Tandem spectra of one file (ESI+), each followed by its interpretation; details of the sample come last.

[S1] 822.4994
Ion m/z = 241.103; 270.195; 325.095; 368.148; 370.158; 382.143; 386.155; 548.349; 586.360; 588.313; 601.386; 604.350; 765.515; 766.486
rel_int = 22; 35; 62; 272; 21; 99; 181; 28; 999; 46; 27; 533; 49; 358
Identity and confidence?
Ion C48H69N3NaO7+, likely [M+Na]+ of C48H69N3O7; structure open. A better scan would help confirm this. Confidence 0.83. RT = 2464 s.
Peak assignments: 325.095 C19H14N2NaO2+ | 368.148 C21H22NO5+ | 382.143 C25H20NO3+ | 604.350 C37H47N3NaO3+
Ranked candidates for C48H69N3O7 [M+Na]+: CC(C)(C)c1cc(Cn2c(=O)n(Cc3cc(C(C)(C)C)c(O)c(C(C)(C)C)c3)c(=O)n(Cc3cc(C(C)(C)C)c(O)c(C(C)(C)CO)c3)c2=O)cc(C(C)(C)C)c1O (in silico): 0.05 | CC(C)(C)c1cc(Cn2c(=O)n(Cc3cc(C(C)(C)C)c(O)c(C(C)(C)C)c3)c(=O)n(C(O)c3cc(C(C)(C)C)c(O)c(C(C)(C)C)c3)c2=O)cc(C(C)(C)C)c1O (in silico): 0.03 | CC(C)(C)c1cc(Cn2c(=O)n(Cc3cc(C(C)(C)C)c(O)c(C(C)(C)C)c3)c(=O)n(Cc3cc(C(C)(C)C)c(O)c(C(C)(C)C)c3O)c2=O)cc(C(C)(C)C)c1O (in silico): 0.03 | none of these: 0.89

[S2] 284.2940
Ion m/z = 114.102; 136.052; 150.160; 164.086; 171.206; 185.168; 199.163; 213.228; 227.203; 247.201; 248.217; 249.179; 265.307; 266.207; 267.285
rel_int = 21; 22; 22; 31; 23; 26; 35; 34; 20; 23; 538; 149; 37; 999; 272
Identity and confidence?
Tentative composition C18H38NO+. Some main peaks are unassigned, so the spectrum may be mixed. RT = 2470 s

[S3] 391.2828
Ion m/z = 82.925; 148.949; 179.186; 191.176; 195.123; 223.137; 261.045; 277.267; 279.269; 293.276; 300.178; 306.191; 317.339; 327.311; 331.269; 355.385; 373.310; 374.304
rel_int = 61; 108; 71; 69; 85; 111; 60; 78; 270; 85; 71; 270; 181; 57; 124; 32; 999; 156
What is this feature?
Tentative composition C24H39O4+. A better scan would help confirm this. RT = 2471 s

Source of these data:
Source: Mus musculus
Mass spectrometer: LTQ Orbitrap Velos
Treatment: wild-type West Nile virus
Strain: C57BL/6J
Time: 6 days
Extract: MPLEx chloroform/methanol, lipid phase
Method: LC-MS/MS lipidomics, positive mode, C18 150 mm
Material: brain cortex
Study: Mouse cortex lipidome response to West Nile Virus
Tags: omics, lipidomics, WNV
MassIVE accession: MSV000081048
